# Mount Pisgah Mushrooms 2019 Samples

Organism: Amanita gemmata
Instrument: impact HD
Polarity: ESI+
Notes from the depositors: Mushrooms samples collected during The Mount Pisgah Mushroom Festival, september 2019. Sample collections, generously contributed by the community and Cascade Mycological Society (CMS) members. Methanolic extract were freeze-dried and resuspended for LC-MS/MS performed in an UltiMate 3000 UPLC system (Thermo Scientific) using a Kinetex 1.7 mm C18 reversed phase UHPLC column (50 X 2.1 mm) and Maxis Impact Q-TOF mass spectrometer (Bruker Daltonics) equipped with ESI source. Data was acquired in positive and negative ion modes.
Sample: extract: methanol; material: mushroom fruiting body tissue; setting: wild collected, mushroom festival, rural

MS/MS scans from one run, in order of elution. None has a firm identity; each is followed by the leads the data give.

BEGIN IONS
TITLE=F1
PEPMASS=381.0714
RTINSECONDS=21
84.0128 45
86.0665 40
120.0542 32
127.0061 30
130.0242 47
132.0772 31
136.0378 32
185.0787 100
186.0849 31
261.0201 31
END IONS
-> Likely inorganic or metal-containing ion. This scan alone may not settle the call. Estimated probability 0.77.

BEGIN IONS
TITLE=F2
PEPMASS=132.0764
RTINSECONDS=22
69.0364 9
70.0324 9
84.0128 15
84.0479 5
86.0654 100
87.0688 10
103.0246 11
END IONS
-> Tentative composition C4H10N3O2+. This scan alone may not settle the call. Some main peaks are unassigned, so the spectrum may be mixed.

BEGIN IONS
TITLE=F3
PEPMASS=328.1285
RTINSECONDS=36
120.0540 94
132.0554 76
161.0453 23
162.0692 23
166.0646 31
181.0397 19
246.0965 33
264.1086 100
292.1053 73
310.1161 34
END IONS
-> Neutral losses: H2O to 310.1161. Low-mass fragments fit 132.0554 C7H6N3+. No formula scored well. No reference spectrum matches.

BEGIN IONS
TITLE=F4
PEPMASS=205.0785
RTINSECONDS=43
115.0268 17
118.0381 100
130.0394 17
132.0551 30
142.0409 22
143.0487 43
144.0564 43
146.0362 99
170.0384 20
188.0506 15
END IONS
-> Neutral losses: NH3 to 188.0506. No formula scored well. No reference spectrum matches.

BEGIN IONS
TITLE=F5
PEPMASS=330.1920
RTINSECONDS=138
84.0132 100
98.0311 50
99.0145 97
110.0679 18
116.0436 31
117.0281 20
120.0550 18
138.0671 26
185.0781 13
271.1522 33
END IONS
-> Low-mass fragments fit 120.0550 C6H6N3+. No formula scored well. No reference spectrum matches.

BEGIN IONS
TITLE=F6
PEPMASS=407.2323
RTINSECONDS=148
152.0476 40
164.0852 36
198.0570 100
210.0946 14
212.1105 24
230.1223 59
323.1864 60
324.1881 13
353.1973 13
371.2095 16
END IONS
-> Neutral losses: 2 H2O to 371.2095. No formula scored well. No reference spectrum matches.

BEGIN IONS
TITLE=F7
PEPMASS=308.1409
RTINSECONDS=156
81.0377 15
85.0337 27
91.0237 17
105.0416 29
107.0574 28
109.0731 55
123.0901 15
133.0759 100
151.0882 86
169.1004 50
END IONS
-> Low-mass fragments fit 169.1004 C13H13+, 133.0759 C8H9N2+. No formula scored well. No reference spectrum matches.

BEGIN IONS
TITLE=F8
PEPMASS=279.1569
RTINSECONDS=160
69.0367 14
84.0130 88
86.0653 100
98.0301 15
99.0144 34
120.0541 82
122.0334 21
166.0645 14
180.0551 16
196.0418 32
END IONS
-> No formula scored well. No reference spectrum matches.

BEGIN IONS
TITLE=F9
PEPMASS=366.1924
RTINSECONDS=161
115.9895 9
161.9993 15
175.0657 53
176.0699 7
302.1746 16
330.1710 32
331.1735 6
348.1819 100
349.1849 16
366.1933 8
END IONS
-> Neutral losses: H2O to 348.1819, 2 H2O to 330.1710, CH2O2 + H2O to 302.1746. No formula scored well. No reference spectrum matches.

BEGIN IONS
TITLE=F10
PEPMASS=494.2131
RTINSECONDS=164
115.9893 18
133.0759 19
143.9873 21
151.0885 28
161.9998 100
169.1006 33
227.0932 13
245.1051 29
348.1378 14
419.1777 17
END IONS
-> Low-mass fragments fit 169.1006 C13H13+, 133.0759 C8H9N2+. No formula scored well. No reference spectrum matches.

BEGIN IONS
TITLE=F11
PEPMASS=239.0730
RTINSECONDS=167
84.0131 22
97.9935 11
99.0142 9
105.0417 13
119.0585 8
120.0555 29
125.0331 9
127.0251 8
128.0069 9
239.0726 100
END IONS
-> No formula scored well. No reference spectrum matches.

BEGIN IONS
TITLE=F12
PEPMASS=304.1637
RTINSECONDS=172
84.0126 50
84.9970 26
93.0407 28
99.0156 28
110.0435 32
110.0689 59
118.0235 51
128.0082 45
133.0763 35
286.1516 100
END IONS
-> Neutral losses: H2O to 286.1516. Low-mass fragments fit 133.0763 C8H9N2+. No formula scored well. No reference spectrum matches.

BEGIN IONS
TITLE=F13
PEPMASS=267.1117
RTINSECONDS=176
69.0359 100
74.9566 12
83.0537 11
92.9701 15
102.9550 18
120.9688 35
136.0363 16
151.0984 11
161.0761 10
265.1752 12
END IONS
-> No formula scored well. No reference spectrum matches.

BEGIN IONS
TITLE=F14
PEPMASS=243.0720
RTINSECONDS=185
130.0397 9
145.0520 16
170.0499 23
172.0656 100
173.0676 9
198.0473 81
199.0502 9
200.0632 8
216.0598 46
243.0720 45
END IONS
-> Neutral losses: HCN to 216.0598. No formula scored well. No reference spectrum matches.

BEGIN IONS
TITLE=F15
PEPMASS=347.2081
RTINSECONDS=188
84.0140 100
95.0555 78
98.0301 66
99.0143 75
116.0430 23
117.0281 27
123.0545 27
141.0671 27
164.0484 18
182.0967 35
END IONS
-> No formula scored well. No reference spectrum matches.

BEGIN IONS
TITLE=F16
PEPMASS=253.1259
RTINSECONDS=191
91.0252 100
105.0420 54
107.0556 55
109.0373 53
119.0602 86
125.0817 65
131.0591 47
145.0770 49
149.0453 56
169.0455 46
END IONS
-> Low-mass fragments fit 125.0817 C5H9N4+. No formula scored well. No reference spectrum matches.

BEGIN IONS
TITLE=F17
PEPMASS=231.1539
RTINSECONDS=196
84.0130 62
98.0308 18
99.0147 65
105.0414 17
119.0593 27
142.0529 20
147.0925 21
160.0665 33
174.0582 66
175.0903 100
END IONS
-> Neutral losses: C4H8 to 175.0903. No formula scored well. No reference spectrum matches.

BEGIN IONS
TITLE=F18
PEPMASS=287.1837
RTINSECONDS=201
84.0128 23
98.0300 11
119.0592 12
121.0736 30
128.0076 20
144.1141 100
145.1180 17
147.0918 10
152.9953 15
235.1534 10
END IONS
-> Low-mass fragments fit 147.0918 C9H11N2+. No formula scored well. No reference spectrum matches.

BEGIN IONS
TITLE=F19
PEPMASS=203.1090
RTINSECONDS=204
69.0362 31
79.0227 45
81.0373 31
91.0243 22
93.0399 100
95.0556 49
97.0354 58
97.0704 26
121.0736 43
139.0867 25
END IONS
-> No formula scored well. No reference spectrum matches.

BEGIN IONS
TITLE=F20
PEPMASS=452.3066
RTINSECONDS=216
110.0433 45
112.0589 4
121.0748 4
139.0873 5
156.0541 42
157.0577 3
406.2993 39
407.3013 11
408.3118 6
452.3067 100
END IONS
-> Neutral losses: CH2O2 to 406.2993. Low-mass fragments fit 139.0873 C7H11N2O+. No formula scored well. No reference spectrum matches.

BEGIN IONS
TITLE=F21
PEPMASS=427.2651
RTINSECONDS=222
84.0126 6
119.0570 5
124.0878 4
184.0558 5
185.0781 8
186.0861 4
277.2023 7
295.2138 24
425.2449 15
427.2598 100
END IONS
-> No formula scored well. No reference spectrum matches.

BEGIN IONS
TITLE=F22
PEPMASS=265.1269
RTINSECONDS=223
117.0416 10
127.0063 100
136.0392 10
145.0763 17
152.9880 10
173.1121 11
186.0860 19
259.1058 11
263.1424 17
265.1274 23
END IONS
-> No formula scored well. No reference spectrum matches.

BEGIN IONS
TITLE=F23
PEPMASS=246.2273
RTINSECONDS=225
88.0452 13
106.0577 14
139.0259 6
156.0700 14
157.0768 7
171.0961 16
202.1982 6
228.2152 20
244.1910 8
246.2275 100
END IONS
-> Neutral losses: H2O to 228.2152. No formula scored well. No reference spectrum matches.

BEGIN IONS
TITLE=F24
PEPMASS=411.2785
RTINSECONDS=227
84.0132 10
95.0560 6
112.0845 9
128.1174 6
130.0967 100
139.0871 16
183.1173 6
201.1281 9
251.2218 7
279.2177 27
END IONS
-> Low-mass fragments fit 139.0871 C7H11N2O+, 130.0967 C5H12N3O+, 128.1174 C6H14N3+. No formula scored well. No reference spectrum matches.

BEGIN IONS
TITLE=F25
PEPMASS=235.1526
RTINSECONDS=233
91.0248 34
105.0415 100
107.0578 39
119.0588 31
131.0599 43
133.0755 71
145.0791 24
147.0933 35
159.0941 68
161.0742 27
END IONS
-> No formula scored well. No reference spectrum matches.

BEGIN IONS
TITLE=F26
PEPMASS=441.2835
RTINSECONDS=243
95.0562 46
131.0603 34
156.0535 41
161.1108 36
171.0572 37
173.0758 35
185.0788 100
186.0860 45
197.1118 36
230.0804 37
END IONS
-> Low-mass fragments fit 131.0603 C8H7N2+. No formula scored well. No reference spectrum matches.

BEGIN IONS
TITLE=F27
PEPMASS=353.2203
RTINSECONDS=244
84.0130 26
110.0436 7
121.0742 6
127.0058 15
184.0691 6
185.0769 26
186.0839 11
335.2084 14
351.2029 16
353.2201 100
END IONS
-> Neutral losses: H2O to 335.2084. Tentative composition C20H30N2NaO2+. This scan alone may not settle the call.

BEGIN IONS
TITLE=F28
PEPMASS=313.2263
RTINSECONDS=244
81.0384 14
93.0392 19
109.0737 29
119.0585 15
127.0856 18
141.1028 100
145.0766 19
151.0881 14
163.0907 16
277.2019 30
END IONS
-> Low-mass fragments fit 141.1028 C7H13N2O+. No formula scored well. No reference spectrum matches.

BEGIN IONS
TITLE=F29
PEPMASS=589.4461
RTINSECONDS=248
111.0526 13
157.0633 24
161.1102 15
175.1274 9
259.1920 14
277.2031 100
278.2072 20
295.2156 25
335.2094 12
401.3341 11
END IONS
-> No formula scored well. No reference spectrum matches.

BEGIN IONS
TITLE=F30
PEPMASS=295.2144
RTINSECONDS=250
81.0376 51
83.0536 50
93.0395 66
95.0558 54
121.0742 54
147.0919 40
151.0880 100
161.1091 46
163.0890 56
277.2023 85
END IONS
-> Neutral losses: H2O to 277.2023. Low-mass fragments fit 147.0919 C9H11N2+. No formula scored well. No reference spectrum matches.

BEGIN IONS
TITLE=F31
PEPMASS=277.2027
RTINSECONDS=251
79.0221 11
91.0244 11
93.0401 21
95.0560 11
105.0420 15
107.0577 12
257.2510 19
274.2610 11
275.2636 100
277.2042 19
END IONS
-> No formula scored well. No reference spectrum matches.

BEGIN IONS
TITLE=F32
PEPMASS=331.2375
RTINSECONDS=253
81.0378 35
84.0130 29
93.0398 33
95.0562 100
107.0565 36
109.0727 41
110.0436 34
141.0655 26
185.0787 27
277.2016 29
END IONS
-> Low-mass fragments fit 141.0655 C6H9N2O2+. No formula scored well. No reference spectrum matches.

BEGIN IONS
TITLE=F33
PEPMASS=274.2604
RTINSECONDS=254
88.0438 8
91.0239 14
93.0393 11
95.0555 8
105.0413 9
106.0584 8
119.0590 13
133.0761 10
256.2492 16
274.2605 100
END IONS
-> Neutral losses: H2O to 256.2492. No formula scored well. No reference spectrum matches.

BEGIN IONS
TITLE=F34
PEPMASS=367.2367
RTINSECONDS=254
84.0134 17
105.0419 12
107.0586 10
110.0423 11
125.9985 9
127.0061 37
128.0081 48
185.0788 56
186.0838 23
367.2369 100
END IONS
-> No formula scored well. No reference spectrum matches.
